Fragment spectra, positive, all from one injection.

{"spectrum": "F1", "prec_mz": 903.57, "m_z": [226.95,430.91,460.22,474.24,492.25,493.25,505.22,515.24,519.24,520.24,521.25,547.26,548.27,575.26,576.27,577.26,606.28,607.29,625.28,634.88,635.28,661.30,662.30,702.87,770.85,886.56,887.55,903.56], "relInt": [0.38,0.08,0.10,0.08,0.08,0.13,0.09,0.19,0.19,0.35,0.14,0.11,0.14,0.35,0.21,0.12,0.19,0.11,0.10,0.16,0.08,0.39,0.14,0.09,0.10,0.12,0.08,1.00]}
C55H75N4O7+; most likely C55H74N4O7 as [M+H]+. No structure assigned. Likely class: Tetrapyrroles and derivatives. A better scan would help confirm this. (p = 0.77). RT = 12.2 min.
Candidates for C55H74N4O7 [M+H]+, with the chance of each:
  C=Cc1c(C)c2cc3nc(c4c5nc(cc6[nH]c(cc1[nH]2)c(C)c6CC)C(C)=C5C(=O)OC4(O)C(=O)OC)C(CCC(=O)OCC=C(C)CCCC(C)CCCC(C)CCCC(C)C)C3C 0.09
  CCC1=C(C)C2=NC1=CC1=C(C)C3=C(O)C(O)(C(=O)OC)C(=C4NC(=CC5=NC(=C2)C(C(C)=O)=C5C)C(C)C4CCC(=O)OCC=C(C)CCCC(C)CCCC(C)CCCC(C)C)C3=N1 0.03
  something else 0.88

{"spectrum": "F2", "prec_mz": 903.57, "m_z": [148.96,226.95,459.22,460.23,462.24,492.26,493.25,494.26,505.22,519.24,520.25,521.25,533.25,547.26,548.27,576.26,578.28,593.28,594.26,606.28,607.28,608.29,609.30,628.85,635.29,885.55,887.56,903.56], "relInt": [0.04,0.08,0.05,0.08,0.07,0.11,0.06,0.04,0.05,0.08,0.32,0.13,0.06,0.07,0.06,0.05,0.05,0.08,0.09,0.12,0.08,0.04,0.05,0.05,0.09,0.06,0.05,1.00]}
Best ion formula, uncertain: C55H75N4O7+. The call may need more than this one scan. (p = 0.65). RT = 8.7 min.
Candidates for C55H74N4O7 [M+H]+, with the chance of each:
  C=Cc1c(C)c2cc3nc(c4c5nc(cc6[nH]c(cc1[nH]2)c(C)c6CC)C(C)=C5C(=O)OC4(O)C(=O)OC)C(CCC(=O)OCC=C(C)CCCC(C)CCCC(C)CCCC(C)C)C3C 0.08
  CCC1=C(C)C2=NC1=CC1=C(C)C3=C(O)C(O)(C(=O)OC)C(=C4NC(=CC5=NC(=C2)C(C(C)=O)=C5C)C(C)C4CCC(=O)OCC=C(C)CCCC(C)CCCC(C)CCCC(C)C)C3=N1 0.03
  something else 0.89

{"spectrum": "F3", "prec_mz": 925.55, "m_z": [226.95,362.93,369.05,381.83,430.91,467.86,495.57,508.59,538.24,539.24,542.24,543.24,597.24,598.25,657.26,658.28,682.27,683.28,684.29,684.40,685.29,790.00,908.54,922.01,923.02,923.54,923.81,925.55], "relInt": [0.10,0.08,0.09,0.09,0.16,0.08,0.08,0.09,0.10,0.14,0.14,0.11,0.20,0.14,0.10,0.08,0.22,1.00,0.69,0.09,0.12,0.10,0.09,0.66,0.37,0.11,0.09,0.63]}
C55H74N4NaO7+; most likely C55H74N4O7 as [M+Na]+. No structure assigned. Another ion of the same compound would help confirm this. (p = 0.75). RT = 11.2 min

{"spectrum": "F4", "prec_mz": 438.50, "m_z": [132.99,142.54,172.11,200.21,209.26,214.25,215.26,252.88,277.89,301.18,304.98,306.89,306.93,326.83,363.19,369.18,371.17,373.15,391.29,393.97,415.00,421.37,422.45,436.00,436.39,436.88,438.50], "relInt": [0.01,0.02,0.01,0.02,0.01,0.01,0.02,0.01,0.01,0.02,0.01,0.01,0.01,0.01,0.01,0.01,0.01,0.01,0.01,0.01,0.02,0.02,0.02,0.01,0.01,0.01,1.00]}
Best ion formula, uncertain: C30H64N+. A better scan would help confirm this. RT = 11.3 min

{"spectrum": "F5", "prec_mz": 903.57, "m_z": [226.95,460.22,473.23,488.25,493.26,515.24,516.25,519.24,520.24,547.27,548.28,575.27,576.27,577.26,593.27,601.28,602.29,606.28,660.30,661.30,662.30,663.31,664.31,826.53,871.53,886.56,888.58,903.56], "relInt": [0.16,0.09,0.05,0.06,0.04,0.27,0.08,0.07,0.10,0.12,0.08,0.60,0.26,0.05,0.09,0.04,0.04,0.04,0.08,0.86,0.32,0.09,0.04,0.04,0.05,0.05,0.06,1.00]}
C55H75N4O7+; most likely C55H74N4O7 as [M+H]+. No structure assigned. Likely class: Tetrapyrroles and derivatives. A better scan would help confirm this. (p = 0.77). RT = 11.2 min.
Candidates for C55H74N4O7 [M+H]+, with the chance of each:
  C=Cc1c(C)c2cc3nc(c4c5nc(cc6[nH]c(cc1[nH]2)c(C)c6CC)C(C)=C5C(=O)OC4(O)C(=O)OC)C(CCC(=O)OCC=C(C)CCCC(C)CCCC(C)CCCC(C)C)C3C 0.09
  CCC1=C(C)C2=NC1=CC1=C(C)C3=C(O)C(O)(C(=O)OC)C(=C4NC(=CC5=NC(=C2)C(C(C)=O)=C5C)C(C)C4CCC(=O)OCC=C(C)CCCC(C)CCCC(C)CCCC(C)C)C3=N1 0.03
  something else 0.88

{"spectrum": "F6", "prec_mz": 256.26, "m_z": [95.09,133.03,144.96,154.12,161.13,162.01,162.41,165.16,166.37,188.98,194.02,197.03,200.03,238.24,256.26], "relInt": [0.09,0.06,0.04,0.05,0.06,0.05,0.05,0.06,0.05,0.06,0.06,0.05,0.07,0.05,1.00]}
Best ion formula, uncertain: C16H34NO+. Possibly formed in the source. RT = 9.7 min

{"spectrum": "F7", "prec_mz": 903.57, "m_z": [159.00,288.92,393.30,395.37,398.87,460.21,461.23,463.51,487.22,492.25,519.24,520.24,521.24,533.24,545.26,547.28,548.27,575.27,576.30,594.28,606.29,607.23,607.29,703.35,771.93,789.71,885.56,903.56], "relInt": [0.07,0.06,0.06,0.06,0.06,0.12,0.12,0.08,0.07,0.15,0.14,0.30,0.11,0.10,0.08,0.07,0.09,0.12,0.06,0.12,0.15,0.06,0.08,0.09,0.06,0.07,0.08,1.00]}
Best ion formula, uncertain: C55H75N4O7+. The call may need more than this one scan. (p = 0.61). RT = 8.2 min

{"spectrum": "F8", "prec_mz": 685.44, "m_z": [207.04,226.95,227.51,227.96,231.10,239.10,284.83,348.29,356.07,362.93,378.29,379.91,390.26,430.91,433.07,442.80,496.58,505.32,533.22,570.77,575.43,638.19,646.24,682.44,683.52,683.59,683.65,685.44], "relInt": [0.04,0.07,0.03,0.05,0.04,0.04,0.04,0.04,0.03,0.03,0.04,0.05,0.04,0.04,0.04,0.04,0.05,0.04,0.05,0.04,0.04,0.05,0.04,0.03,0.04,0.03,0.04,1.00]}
Composition C42H63NaO4P+; not identified further. Another ion of the same compound would help confirm this. RT = 12.2 min

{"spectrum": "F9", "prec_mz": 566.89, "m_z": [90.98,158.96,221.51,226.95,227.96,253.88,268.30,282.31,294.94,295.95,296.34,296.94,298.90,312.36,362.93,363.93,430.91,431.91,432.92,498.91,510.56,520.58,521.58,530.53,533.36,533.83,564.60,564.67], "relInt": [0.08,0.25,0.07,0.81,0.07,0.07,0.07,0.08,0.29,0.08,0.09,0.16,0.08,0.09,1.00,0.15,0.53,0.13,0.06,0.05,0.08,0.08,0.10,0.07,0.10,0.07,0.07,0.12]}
Likely inorganic or metal-containing ion. A better scan would help confirm this. (p = 0.52). RT = 12.5 min

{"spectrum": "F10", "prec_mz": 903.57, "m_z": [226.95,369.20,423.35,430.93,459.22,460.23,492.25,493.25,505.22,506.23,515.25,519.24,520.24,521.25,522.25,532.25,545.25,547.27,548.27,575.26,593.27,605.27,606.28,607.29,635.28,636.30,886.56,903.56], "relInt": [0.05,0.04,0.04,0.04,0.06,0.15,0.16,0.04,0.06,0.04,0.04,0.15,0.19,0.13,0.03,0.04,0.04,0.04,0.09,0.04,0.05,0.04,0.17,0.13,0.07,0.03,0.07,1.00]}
Best ion formula, uncertain: C55H75N4O7+. The call may need more than this one scan. (p = 0.58). RT = 9.3 min.
Candidates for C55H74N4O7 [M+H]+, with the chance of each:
  C=Cc1c(C)c2cc3nc(c4c5nc(cc6[nH]c(cc1[nH]2)c(C)c6CC)C(C)=C5C(=O)OC4(O)C(=O)OC)C(CCC(=O)OCC=C(C)CCCC(C)CCCC(C)CCCC(C)C)C3C 0.07
  CCC1=C(C)C2=NC1=CC1=C(C)C3=C(O)C(O)(C(=O)OC)C(=C4NC(=CC5=NC(=C2)C(C(C)=O)=C5C)C(C)C4CCC(=O)OCC=C(C)CCCC(C)CCCC(C)CCCC(C)C)C3=N1 0.03
  something else 0.90

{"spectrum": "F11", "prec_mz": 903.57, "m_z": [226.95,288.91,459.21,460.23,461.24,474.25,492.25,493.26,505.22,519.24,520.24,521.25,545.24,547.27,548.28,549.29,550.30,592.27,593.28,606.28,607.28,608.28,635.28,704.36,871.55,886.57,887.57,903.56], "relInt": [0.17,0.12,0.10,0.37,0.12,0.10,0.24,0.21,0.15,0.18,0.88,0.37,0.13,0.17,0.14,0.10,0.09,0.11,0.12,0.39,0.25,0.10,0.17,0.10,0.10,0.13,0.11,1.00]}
C55H75N4O7+; most likely C55H74N4O7 as [M+H]+. No structure assigned. Likely class: Tetrapyrroles and derivatives. A better scan would help confirm this. (p = 0.76). RT = 9.8 min.
Candidates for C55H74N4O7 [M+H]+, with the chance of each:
  C=Cc1c(C)c2cc3nc(c4c5nc(cc6[nH]c(cc1[nH]2)c(C)c6CC)C(C)=C5C(=O)OC4(O)C(=O)OC)C(CCC(=O)OCC=C(C)CCCC(C)CCCC(C)CCCC(C)C)C3C 0.09
  CCC1=C(C)C2=NC1=CC1=C(C)C3=C(O)C(O)(C(=O)OC)C(=C4NC(=CC5=NC(=C2)C(C(C)=O)=C5C)C(C)C4CCC(=O)OCC=C(C)CCCC(C)CCCC(C)CCCC(C)C)C3=N1 0.03
  something else 0.88

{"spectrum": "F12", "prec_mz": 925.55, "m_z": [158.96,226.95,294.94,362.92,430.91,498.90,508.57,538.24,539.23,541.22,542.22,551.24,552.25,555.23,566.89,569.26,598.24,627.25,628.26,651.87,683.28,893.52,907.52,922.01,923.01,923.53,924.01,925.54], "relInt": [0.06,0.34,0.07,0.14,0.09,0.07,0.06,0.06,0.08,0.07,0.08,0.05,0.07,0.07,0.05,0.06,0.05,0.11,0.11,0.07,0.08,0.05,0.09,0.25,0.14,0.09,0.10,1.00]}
Best ion formula, uncertain: C55H74N4NaO7+. Another ion of the same compound would help confirm this. RT = 11.8 min

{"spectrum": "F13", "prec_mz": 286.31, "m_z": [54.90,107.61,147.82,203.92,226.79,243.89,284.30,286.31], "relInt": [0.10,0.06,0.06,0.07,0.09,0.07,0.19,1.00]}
Composition C18H40NO+; not identified further. A better scan would help confirm this. RT = 9.5 min

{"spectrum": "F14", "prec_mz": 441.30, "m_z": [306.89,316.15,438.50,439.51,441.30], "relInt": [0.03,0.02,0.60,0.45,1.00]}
Best ion formula, uncertain: C26H42NaO4+. A better scan would help confirm this. RT = 11.0 min

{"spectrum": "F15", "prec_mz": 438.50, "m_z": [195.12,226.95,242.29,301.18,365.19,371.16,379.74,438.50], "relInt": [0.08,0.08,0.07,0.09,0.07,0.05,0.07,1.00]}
Best ion formula, uncertain: C30H64N+. A better scan would help confirm this. RT = 11.8 min

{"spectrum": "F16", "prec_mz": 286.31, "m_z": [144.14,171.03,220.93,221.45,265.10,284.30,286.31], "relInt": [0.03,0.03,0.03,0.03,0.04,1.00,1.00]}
Composition C18H40NO+; not identified further. A better scan would help confirm this. RT = 9.2 min

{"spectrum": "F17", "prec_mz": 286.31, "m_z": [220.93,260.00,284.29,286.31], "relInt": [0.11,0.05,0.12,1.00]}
Composition C18H40NO+; not identified further. A better scan would help confirm this. RT = 9.5 min

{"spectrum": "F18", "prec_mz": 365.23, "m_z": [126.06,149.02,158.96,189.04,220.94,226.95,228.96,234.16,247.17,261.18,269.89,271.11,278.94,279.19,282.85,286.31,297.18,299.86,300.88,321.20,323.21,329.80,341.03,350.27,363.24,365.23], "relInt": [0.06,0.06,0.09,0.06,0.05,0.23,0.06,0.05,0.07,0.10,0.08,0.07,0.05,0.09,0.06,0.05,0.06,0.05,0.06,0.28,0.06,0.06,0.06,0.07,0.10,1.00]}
Best ion formula, uncertain: C19H34NaO5+. A better scan would help confirm this. RT = 8.1 min

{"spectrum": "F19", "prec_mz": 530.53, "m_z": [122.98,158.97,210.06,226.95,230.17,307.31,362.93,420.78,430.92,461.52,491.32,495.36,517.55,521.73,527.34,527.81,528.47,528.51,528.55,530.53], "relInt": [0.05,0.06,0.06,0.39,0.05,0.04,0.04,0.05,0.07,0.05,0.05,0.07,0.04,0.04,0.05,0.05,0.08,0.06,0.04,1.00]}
Best ion formula, uncertain: C34H69NNaO+. Another ion of the same compound would help confirm this. RT = 12.5 min

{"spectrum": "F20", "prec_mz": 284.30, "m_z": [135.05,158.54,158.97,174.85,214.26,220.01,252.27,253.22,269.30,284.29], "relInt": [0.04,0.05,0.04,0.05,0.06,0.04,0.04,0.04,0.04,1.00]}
Best ion formula, uncertain: C18H38NO+. A better scan would help confirm this. RT = 10.6 min

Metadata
Species: Cyanobacteria
MS platform: maXis
Preparation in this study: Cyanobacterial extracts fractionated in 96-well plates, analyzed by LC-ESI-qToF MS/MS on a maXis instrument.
Sample: method: LC-ESI-qToF MS/MS, maXis
Title: Cyanobacteria
MassIVE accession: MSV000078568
